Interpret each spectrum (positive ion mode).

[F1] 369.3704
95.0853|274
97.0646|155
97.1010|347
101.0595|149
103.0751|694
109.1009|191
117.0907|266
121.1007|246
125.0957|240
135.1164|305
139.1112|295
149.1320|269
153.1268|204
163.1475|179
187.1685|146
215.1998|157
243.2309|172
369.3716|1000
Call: Ion formula probably C24H49O2+. Class: Fatty Acyls. Confidence 0.89. It comes off at 3454 s.
Peak formulas, by exact mass: 95.0853 C7H11+; 97.0646 C6H9O+; 97.1010 C7H13+; 101.0595 C5H9O2+; 103.0751 C5H11O2+; 109.1009 C8H13+; 117.0907 C6H13O2+; 121.1007 C9H13+; 125.0957 C8H13O+; 135.1164 C10H15+; 139.1112 C9H15O+; 149.1320 C11H17+; 153.1268 C10H17O+; 163.1475 C12H19+; 187.1685 C11H23O2+; 215.1998 C13H27O2+; 243.2309 C15H31O2+; 369.3716 C24H49O2+ precursor

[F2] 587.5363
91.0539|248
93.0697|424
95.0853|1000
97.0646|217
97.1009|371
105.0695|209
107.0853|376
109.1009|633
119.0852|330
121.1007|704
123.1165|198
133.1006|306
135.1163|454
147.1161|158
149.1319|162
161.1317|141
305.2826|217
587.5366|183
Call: Ion formula probably C39H71O3+. Confidence 0.71. It comes off at 3450 s.
Peak formulas, by exact mass: 91.0539 C7H7+; 93.0697 C7H9+; 95.0853 C7H11+; 97.0646 C6H9O+; 97.1009 C7H13+; 105.0695 C8H9+; 107.0853 C8H11+; 109.1009 C8H13+; 119.0852 C9H11+; 121.1007 C9H13+; 123.1165 C9H15+; 133.1006 C10H13+; 135.1163 C10H15+; 147.1161 C11H15+; 149.1319 C11H17+; 161.1317 C12H17+; 305.2826 C21H37O+; 587.5366 C39H71O3+ precursor

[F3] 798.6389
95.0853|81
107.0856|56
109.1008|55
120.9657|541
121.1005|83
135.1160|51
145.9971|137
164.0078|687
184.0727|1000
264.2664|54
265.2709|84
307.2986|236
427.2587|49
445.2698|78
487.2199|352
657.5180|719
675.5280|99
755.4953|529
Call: Low-mass fragments fit 135.1160 C10H15+, 121.1005 C9H13+, 109.1008 C8H13+, 107.0856 C8H11+, 95.0853 C7H11+. It comes off at 3450 s.

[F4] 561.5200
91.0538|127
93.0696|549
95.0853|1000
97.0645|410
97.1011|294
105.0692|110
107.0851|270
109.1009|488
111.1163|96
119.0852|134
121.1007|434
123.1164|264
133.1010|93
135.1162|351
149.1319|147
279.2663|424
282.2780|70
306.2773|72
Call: C37H69O3+; most likely C37H68O3 as [M+H]+. No structure assigned. Confidence 0.79. It comes off at 3435 s.
Peak formulas, by exact mass: 91.0538 C7H7+; 93.0696 C7H9+; 95.0853 C7H11+; 97.0645 C6H9O+; 97.1011 C7H13+; 105.0692 C8H9+; 107.0851 C8H11+; 109.1009 C8H13+; 111.1163 C8H15+; 119.0852 C9H11+; 121.1007 C9H13+; 123.1164 C9H15+; 133.1010 C10H13+; 135.1162 C10H15+; 149.1319 C11H17+; 279.2663 C19H35O+

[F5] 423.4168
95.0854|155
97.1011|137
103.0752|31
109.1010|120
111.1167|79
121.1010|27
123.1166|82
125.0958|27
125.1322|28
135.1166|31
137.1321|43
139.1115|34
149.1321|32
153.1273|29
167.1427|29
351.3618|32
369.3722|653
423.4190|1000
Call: Formula candidates: C28H55O2+ (score 0.86, explains 100%). If C28H55O2+: fragments: 369.3722 C24H49O2+, 351.3618 C24H47O+, 167.1427 C11H19O+, 153.1273 C10H17O+, 149.1321 C11H17+, 139.1115 C9H15O+, 137.1321 C10H17+, 135.1166 C10H15+, 125.1322 C9H17+, 125.0958 C8H13O+, 123.1166 C9H15+, 121.1010 C9H13+, 111.1167 C8H15+, 109.1010 C8H13+, 103.0752 C5H11O2+, 97.1011 C7H13+, 95.0854 C7H11+. It comes off at 3454 s.

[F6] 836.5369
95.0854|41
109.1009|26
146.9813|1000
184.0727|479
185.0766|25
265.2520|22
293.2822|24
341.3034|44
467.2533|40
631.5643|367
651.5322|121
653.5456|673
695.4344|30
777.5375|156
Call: Ion formula probably C46H79NO10P+. It comes off at 3451 s.

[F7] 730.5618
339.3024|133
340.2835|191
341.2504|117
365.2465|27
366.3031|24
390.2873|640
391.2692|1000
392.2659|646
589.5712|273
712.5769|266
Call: Ion formula probably C41H79NO7P+. The selected precursor is its M+2 isotope peak. Confidence 0.56. It comes off at 3453 s.

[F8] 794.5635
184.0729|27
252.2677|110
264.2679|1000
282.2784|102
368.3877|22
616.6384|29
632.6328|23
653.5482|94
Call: Likely the lipid PE 40:5 (C45H80NO8P, [M+H]+). Confidence 0.74. It comes off at 3443 s.
Peak formulas, by exact mass: 252.2677 C17H34N+; 264.2679 C18H34N+; 282.2784 C18H36NO+; 653.5482 C43H73O4+

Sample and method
Organism: Mus musculus
Acquired on: LTQ Orbitrap Velos
Strain: C57BL/6J
Treatment: mock (PBS)
Extract: MPLEx chloroform/methanol, lipid phase
Material: brain cortex
Time: 6 days
Method: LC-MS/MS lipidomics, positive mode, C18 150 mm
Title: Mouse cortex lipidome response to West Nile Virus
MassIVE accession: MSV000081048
